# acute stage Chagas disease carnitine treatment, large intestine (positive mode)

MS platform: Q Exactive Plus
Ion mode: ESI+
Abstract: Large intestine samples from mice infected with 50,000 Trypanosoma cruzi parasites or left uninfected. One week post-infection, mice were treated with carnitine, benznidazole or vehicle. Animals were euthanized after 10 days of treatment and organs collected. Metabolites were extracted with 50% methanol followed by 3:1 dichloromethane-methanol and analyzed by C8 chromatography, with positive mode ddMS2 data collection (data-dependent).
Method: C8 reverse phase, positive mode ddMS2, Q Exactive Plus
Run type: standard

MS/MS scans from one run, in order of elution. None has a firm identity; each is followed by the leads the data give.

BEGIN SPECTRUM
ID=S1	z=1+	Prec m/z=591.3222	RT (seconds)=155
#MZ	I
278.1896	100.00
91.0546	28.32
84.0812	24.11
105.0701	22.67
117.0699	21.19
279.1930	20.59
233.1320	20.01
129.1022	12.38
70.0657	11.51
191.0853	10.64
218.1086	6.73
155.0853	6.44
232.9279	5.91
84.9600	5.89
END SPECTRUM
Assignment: Ion formula probably C38H43N2O4+.

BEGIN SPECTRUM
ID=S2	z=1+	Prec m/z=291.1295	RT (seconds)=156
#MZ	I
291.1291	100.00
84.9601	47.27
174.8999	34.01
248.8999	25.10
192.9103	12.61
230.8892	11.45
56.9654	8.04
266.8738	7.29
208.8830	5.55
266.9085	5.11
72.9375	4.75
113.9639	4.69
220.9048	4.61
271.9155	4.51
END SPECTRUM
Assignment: Ion formula probably C20H20P+. The call may need more than this one scan. Some main peaks are unassigned, so the spectrum may be mixed.

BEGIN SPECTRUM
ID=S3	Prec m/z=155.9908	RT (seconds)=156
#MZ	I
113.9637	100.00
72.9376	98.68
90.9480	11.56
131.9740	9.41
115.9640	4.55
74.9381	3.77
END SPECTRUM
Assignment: Reads as inorganic or metal-containing ion.

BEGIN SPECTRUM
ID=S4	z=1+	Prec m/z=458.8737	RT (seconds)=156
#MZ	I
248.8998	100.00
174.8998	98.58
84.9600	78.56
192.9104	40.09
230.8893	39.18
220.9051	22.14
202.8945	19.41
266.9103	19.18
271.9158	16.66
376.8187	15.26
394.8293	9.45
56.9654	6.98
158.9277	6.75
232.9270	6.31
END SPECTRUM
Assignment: Reads as inorganic or metal-containing ion.

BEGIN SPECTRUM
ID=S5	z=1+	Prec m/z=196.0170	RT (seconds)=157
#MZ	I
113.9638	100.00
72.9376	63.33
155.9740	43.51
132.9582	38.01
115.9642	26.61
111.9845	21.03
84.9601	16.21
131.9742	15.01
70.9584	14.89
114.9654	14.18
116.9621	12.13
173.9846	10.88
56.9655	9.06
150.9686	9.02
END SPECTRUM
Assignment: Reads as inorganic or metal-containing ion.

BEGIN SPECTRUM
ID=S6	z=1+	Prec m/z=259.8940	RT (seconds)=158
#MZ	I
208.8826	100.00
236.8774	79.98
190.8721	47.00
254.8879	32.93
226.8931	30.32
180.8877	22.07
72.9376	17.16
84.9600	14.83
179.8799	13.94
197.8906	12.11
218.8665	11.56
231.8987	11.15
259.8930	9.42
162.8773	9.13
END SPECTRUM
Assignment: Reads as inorganic or metal-containing ion.

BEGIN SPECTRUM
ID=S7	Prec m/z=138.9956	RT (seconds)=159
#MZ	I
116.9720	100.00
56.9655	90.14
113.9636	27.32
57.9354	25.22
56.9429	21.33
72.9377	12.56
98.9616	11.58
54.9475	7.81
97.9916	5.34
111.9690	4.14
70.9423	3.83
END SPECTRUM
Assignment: Reads as inorganic or metal-containing ion.

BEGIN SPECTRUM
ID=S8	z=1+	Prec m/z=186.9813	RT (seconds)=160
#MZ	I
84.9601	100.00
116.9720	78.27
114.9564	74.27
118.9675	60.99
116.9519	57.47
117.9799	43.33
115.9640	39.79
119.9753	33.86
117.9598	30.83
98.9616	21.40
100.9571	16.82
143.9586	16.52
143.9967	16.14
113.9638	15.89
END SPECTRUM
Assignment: Reads as inorganic or metal-containing ion.

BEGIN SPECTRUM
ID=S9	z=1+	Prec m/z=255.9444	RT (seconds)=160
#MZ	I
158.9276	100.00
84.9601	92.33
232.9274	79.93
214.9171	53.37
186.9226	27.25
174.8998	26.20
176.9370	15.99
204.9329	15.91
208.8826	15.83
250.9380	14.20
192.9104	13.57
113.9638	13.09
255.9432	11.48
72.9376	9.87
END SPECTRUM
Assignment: Reads as inorganic or metal-containing ion.

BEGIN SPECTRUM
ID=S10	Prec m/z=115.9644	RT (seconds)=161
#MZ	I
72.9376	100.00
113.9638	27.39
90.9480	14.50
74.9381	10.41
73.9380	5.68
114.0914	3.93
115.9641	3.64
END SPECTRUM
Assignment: Reads as inorganic or metal-containing ion.

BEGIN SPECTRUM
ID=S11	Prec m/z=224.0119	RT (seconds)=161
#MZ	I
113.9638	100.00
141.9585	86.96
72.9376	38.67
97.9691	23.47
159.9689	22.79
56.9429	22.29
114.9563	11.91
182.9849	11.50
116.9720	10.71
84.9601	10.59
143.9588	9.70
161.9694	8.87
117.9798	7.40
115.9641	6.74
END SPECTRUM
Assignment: Reads as inorganic or metal-containing ion.

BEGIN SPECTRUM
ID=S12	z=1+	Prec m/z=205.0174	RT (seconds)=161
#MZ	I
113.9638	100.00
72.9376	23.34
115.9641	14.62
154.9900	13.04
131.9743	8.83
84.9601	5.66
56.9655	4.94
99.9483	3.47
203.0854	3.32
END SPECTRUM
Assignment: Reads as inorganic or metal-containing ion.

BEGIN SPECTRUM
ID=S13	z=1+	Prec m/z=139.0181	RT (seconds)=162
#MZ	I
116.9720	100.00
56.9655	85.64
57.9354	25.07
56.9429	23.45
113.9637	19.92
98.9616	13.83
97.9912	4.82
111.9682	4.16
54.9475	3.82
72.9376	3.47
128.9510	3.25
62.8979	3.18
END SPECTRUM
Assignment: Reads as inorganic or metal-containing ion.

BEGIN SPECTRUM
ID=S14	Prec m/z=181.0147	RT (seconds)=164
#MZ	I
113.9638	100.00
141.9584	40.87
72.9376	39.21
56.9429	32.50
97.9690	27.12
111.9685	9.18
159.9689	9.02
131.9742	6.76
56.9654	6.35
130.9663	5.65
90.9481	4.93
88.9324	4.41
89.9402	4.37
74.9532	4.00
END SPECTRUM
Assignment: Reads as inorganic or metal-containing ion.

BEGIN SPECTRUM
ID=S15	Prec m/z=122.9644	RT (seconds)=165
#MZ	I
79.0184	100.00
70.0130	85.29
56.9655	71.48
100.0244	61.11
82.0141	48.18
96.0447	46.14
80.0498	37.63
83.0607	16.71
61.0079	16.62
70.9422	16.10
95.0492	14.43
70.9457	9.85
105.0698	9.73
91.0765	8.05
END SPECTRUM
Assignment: No annotation.

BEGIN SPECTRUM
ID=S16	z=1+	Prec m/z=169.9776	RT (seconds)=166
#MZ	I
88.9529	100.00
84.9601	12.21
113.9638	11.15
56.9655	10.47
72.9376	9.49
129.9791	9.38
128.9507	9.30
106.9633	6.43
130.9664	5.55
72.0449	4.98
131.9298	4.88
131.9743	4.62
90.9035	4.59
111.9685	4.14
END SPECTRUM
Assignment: Reads as inorganic or metal-containing ion.

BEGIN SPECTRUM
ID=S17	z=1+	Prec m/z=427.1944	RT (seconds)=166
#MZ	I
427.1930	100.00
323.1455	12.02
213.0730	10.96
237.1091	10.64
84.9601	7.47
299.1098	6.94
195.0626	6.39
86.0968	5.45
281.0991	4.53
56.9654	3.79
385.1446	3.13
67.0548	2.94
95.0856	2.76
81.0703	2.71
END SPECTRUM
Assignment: Small ions: 95.0856 C7H11+, 86.0968 C5H12N+, 81.0703 C6H9+, 67.0548 C5H7+.

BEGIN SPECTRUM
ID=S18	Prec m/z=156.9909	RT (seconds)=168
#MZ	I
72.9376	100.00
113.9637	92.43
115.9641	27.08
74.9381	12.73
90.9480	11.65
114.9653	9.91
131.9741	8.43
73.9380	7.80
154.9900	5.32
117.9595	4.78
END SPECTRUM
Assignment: Reads as inorganic or metal-containing ion.

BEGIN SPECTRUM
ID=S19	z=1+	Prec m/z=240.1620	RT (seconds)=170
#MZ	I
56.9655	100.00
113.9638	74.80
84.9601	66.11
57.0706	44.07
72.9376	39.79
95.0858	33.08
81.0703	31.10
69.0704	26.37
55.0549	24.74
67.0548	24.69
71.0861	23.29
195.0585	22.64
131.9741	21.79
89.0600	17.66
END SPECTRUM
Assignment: Small ions: 67.0548 C5H7+, 57.0706 C4H9+, 55.0549 C4H7+.

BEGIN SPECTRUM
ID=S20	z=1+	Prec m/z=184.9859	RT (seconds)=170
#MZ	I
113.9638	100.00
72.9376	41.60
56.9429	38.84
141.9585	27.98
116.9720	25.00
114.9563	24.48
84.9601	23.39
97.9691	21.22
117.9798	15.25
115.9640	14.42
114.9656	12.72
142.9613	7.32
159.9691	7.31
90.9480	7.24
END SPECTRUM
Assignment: Reads as inorganic or metal-containing ion.

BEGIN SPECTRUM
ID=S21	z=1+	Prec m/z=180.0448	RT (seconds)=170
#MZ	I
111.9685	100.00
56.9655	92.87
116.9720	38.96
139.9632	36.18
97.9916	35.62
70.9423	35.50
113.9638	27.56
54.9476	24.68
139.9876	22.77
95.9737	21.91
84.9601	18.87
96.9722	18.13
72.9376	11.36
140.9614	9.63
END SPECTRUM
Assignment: Reads as inorganic or metal-containing ion.

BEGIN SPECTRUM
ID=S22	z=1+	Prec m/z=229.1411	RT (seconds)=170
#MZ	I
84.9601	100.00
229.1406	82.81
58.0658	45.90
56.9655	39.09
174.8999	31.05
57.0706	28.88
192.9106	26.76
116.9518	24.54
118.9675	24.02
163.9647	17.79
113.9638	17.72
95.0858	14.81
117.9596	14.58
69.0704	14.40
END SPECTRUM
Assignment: Ion formula probably C10H22NaO4+. The call may need more than this one scan. Some main peaks are unassigned, so the spectrum may be mixed.

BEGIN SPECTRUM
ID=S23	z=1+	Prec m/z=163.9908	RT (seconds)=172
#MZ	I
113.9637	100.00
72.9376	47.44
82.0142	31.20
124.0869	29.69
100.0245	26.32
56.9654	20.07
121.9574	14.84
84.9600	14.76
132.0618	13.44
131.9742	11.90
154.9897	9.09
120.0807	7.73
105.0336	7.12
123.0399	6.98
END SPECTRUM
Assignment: Likely iron adduct ion: FeC5H6N3+. This scan alone may not settle the call.

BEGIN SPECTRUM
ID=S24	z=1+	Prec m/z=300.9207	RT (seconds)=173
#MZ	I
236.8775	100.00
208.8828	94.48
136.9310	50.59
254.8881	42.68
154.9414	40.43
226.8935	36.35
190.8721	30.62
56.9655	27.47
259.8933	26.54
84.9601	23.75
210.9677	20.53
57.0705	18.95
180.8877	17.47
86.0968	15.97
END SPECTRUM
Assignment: Reads as inorganic or metal-containing ion.

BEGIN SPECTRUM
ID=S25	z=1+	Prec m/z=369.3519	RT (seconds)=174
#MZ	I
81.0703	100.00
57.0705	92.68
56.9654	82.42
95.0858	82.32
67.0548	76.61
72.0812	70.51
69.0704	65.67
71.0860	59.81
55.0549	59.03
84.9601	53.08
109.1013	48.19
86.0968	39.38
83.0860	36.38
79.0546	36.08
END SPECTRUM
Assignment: Small ions: 95.0858 C7H11+, 81.0703 C6H9+, 72.0812 C4H10N+, 71.0860 C5H11+, 69.0704 C5H9+, 67.0548 C5H7+, 57.0705 C4H9+, 55.0549 C4H7+.

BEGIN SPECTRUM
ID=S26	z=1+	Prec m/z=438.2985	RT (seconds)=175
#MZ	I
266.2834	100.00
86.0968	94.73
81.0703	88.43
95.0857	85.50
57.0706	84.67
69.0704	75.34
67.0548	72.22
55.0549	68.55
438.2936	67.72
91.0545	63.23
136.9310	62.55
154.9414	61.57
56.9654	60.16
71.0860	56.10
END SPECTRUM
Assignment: Small ions: 95.0857 C7H11+, 91.0545 C7H7+, 86.0968 C5H12N+, 81.0703 C6H9+, 69.0704 C5H9+, 67.0548 C5H7+, 57.0706 C4H9+, 55.0549 C4H7+.

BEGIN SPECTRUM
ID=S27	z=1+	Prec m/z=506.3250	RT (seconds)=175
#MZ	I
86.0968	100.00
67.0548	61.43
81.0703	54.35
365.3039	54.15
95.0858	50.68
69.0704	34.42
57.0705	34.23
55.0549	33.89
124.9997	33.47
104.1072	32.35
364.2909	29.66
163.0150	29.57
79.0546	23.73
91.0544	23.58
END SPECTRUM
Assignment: Ion formula probably C25H49NO7P+. Class: Glycerophospholipids. This scan alone may not settle the call.

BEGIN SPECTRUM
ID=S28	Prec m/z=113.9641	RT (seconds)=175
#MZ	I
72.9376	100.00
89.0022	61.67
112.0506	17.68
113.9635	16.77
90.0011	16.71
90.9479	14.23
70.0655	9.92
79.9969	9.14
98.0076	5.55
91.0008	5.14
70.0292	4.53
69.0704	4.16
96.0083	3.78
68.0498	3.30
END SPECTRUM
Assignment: Unknown.

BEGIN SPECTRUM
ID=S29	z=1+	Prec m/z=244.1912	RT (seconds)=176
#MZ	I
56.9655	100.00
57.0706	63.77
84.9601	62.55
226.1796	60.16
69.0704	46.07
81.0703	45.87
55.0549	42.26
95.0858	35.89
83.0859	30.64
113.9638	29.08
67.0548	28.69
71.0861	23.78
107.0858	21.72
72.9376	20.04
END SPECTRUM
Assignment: Ion formula probably C13H26NO3+.
